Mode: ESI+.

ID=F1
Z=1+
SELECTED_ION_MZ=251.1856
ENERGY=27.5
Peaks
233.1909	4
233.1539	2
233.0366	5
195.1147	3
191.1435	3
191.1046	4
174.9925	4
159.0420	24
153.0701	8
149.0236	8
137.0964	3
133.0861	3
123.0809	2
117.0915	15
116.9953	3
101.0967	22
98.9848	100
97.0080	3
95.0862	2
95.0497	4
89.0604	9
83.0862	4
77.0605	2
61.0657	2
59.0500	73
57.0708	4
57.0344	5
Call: Ion C12H27O5+, likely [M+H]+ of C12H26O5; structure open. The spectrum may be mixed. tR 24.2 min.

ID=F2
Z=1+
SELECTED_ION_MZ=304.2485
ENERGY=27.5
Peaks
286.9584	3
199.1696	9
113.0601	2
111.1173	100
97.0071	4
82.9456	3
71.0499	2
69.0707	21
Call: Likely 2,2,4-Trimethyl-1,3-pentadienol diisobutyrate, CC(C)C(=O)OCC(C)(C)C(OC(=O)C(C)C)C(C)C (C16H30O4, [M+NH4]+). Class: Carboxylic acids and derivatives. tR 24.2 min.
Peak assignments: 69.0707: C5H9+ | 111.1173: C8H15+ | 199.1696: C12H23O2+
Candidates for C16H30O4 [M+NH4]+, with the chance of each: 88% 2,2,4-Trimethyl-1,3-pentadienol diisobutyrate, CC(C)C(=O)OCC(C)(C)C(OC(=O)C(C)C)C(C)C | 4% (3-butanoyloxy-2,2,4-trimethylpentyl) butanoate, CCCC(=O)OCC(C)(C)C(OC(=O)CCC)C(C)C | 8% none of these

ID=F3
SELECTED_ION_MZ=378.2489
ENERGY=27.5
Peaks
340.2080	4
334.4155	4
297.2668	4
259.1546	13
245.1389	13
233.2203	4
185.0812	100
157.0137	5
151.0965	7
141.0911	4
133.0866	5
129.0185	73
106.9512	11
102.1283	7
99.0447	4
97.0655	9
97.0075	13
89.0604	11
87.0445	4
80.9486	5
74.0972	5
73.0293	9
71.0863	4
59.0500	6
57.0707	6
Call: Likely Tributyl citrate, CCCCOC(=O)CC(O)(CC(=O)OCCCC)C(=O)OCCCC (C18H32O7, [M+NH4]+). Class: Carboxylic acids and derivatives. tR 24.2 min.
Peak assignments: 57.0707: C4H9+ from *CCCC | 59.0500: C3H7O+ | 73.0293: C3H5O2+ | 87.0445: C4H7O2+ | 89.0604: C4H9O2+ | 97.0655: C6H9O+ | 99.0447: C5H7O2+ | 129.0185: C5H5O4+ | 133.0866: C6H13O3+ | 151.0965: C6H15O4+ | 157.0137: C6H5O5+ | 185.0812: C9H13O4+ | 245.1389: C12H21O5+ from *C(O)(CC(=O)OCCCC)C(=O)OCCCC | 259.1546: C13H23O5+
Candidates for C18H32O7 [M+NH4]+, with the chance of each: 79% Tributyl citrate, CCCCOC(=O)CC(O)(CC(=O)OCCCC)C(=O)OCCCC | 5% tris(2-methylpropyl) 2-hydroxypropane-1,2,3-tricarboxylate, CC(C)COC(=O)CC(O)(CC(=O)OCC(C)C)C(=O)OCC(C)C | 16% none of these

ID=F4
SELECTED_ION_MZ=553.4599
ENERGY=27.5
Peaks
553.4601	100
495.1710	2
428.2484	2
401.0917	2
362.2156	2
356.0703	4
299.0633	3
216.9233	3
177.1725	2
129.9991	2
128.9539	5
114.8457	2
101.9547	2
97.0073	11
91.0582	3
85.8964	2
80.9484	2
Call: The ion is C35H62NaO3+. This ion alone may not settle the call. tR 24.2 min.

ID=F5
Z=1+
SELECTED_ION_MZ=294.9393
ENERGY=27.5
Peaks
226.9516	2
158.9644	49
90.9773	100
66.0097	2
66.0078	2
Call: Likely inorganic or metal-containing ion. tR 24.3 min.

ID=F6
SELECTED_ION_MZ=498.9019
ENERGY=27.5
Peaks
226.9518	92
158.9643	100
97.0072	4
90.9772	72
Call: Probably not a sample metabolite as such: salt cluster ion, C7H3O10F6Na6+. tR 24.2 min.

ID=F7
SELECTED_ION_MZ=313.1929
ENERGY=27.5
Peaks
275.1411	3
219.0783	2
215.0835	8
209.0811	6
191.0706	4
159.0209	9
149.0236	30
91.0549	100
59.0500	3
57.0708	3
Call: Low-mass fragments fit 91.0549 C7H7+. Possible markers: 91.0549 (benzyl or tropylium). Ranked ion formulas (unconfirmed): C17H30O3P+ (62% of fragment height). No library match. The spectrum may be mixed. tR 24.3 min.

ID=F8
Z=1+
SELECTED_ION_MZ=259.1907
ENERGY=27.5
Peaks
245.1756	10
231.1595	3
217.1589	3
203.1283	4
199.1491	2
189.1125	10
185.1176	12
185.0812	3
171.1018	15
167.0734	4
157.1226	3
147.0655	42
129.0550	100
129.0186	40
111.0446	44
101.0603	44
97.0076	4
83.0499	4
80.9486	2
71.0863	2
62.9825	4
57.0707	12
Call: Ion C14H27O4+, likely [M+H]+ of C14H26O4; structure open. Class: Fatty Acyls. tR 24.2 min.
Peak assignments: 57.0707: C4H9+ | 101.0603: C5H9O2+ | 111.0446: C6H7O2+ | 129.0550: C6H9O3+ | 147.0655: C6H11O4+ | 171.1018: C9H15O3+ (C5H12O lost) | 185.1176: C10H17O3+ (C4H10O lost) | 189.1125: C9H17O4+ (C5H10 lost) | 245.1756: C13H25O4+ (CH2 lost)
Candidates for C14H26O4 [M+H]+, with the chance of each: 30% Diisobutyl adipate, CC(C)COC(=O)CCCCC(=O)OCC(C)C | 21% dibutyladipate, CCCCOC(=O)CCCCC(=O)OCCCC | 49% none of these

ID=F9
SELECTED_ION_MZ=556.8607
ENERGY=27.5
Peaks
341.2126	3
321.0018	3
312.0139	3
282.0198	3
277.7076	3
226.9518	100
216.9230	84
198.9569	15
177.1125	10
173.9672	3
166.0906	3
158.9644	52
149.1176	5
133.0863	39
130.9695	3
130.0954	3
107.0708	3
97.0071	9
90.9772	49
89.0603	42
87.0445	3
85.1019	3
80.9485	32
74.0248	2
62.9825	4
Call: Likely inorganic or metal-containing ion. tR 24.3 min.

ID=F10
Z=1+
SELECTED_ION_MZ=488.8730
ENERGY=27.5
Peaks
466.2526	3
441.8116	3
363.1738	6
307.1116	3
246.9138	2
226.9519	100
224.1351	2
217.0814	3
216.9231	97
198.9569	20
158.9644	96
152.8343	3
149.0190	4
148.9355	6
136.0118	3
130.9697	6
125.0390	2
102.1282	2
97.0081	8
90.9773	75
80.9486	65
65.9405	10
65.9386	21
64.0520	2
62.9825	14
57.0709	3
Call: Likely inorganic or metal-containing ion. tR 24.2 min.

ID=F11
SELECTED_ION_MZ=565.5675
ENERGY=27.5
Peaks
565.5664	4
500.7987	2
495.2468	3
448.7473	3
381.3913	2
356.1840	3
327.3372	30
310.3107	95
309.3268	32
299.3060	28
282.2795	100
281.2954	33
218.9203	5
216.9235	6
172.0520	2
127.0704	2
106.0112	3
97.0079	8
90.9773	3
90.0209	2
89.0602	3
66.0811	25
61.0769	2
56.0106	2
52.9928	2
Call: Likely N-[2-(hexadecanoylamino)ethyl]octadecanamide, CCCCCCCCCCCCCCCCCC(=O)NCCNC(=O)CCCCCCCCCCCCCCC or a close isomer (C36H72N2O2, [M+H]+). tR 24.2 min.
Peak assignments: 281.2954: C18H37N2+ | 282.2795: C18H36NO+ | 299.3060: C18H39N2O+ | 309.3268: C20H41N2+ | 310.3107: C20H40NO+ | 327.3372: C20H43N2O+ | 565.5664: precursor
Candidates for C36H72N2O2 [M+H]+, with the chance of each: 72% N-[2-(hexadecanoylamino)ethyl]octadecanamide, CCCCCCCCCCCCCCCCCC(=O)NCCNC(=O)CCCCCCCCCCCCCCC | 28% none of these

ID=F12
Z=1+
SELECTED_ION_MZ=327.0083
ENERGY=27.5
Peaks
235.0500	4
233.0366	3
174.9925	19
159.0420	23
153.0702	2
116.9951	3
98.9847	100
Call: Tentative composition C9H19Cl3O4P+. tR 24.2 min.

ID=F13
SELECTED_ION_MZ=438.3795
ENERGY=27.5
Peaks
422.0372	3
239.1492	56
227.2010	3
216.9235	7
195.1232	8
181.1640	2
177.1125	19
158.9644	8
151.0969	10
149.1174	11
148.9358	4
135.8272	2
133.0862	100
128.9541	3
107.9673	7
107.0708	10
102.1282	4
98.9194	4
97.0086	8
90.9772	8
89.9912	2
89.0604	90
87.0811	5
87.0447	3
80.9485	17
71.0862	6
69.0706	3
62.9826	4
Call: Ion C23H52NO6+, likely [M+NH4]+ of C23H48O6; structure open. Class: Organooxygen compounds. tR 24.3 min.
Peak assignments: 71.0862: C5H11+ | 87.0811: C5H11O+ | 107.0708: C4H11O3+ | 149.1174: C7H17O3+ | 151.0969: C6H15O4+ | 195.1232: C8H19O5+ | 239.1492: C10H23O6+
Candidates for C23H48O6 [M+NH4]+, with the chance of each: 13% 2-[2-[2-[2-(2-tridecoxyethoxy)ethoxy]ethoxy]ethoxy]ethanol, CCCCCCCCCCCCCOCCOCCOCCOCCOCCO | 8% CCCCCCCCCCCC(C)OCCOCCOCCOCCOCCO (in silico) | 3% CCCCCCCC(CCCCC)OCCOCCOCCOCCOCCO | 76% none of these

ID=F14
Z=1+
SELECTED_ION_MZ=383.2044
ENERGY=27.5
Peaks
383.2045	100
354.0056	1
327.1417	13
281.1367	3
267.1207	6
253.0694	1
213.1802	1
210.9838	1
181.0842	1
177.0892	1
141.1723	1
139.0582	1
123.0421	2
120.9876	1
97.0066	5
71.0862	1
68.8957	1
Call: [M+Na]+ of C18H32O7; best candidate, uncertain: Tributyl citrate, CCCCOC(=O)CC(O)(CC(=O)OCCCC)C(=O)OCCCC. Class: Carboxylic acids and derivatives. tR 24.2 min.
Peak assignments: 71.0862: C5H11+ | 123.0421: C5H8NaO2+ | 177.0892: C9H14NaO2+ | 181.0842: C8H14NaO3+ | 253.0694: C10H14NaO6+ | 267.1207: C12H20NaO5+ | 281.1367: C13H22NaO5+ | 327.1417: C14H24NaO7+ (C4H8 lost) | 383.2045: precursor
Candidates for C18H32O7 [M+Na]+, with the chance of each: 56% Tributyl citrate, CCCCOC(=O)CC(O)(CC(=O)OCCCC)C(=O)OCCCC | 7% tris(2-methylpropyl) 2-hydroxypropane-1,2,3-tricarboxylate, CC(C)COC(=O)CC(O)(CC(=O)OCC(C)C)C(=O)OCC(C)C | 37% none of these

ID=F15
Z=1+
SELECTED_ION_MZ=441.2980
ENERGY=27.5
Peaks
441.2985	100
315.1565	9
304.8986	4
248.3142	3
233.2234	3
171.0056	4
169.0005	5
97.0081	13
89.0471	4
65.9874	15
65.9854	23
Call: Tentative composition C26H42NaO4+. This scan alone may not settle the call. tR 24.2 min.

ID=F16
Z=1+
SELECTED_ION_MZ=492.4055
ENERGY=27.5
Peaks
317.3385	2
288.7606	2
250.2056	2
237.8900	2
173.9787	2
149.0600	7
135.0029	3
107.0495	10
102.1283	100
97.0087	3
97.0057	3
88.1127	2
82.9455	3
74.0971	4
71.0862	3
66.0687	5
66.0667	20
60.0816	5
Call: Tentative composition C30H54NO4+. tR 24.2 min.
Peak assignments: 107.0495: C7H7O+ | 149.0600: C9H9O2+

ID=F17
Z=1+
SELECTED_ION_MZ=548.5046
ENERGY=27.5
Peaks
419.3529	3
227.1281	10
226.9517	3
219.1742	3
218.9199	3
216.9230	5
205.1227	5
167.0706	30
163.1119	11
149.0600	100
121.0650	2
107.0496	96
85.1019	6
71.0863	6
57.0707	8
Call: Likely Irganox 1076, CCCCCCCCCCCCCCCCCCOC(=O)CCc1cc(C(C)(C)C)c(O)c(C(C)(C)C)c1 or a close isomer (C35H62O3, [M+NH4]+). Class: Fatty Acyls. tR 24.3 min.
Peak assignments: 57.0707: C4H9+ | 71.0863: C5H11+ | 85.1019: C6H13+ | 107.0496: C7H7O+ | 149.0600: C9H9O2+ | 163.1119: C11H15O+ | 167.0706: C9H11O3+ | 205.1227: C13H17O2+
Candidates for C35H62O3 [M+NH4]+, with the chance of each: 83% Irganox 1076, CCCCCCCCCCCCCCCCCCOC(=O)CCc1cc(C(C)(C)C)c(O)c(C(C)(C)C)c1 | 17% none of these

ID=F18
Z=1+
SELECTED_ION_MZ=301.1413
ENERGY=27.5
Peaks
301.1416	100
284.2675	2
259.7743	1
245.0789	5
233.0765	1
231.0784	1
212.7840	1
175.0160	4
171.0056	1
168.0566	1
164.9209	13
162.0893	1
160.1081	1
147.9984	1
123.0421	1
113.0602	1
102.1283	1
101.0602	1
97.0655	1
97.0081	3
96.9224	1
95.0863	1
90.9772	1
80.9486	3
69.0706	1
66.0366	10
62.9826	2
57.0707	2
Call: Tentative composition C16H22NaO4+. tR 24.2 min.

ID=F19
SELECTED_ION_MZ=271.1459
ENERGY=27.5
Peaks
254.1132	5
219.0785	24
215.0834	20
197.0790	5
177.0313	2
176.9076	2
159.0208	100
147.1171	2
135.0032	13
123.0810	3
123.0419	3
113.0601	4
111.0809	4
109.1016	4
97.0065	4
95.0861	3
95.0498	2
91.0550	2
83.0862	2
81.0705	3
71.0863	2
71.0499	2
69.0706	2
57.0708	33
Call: Ion C14H24O3P+, likely [M+H]+ of C14H23O3P; structure open. Class: Benzene and substituted derivatives. This scan alone may not settle the call. The spectrum may be mixed. tR 24.2 min.
Peak assignments: 57.0708: C4H9+ | 159.0208: C6H8O3P+ | 215.0834: C10H16O3P+ (C4H8 lost)
Candidates for C14H23O3P [M+H]+, with the chance of each: 29% (2,4-ditert-butylphenyl) dihydrogen phosphite, CC(C)(C)c1ccc(OP(O)O)c(C(C)(C)C)c1 | 71% none of these

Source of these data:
Organism or sample type: Homo sapiens
Mass spectrometer: Thermo Q Exactive Orbitrap
Preparation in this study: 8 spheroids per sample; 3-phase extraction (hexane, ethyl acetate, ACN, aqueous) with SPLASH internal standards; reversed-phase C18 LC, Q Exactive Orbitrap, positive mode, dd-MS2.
Treatment: adipogenic differentiation cocktail
Extract: ACN phase
Strain: TERT-hWA
Method: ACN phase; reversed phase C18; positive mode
Material: Adipocyte spheroids
Time: day 6
Title: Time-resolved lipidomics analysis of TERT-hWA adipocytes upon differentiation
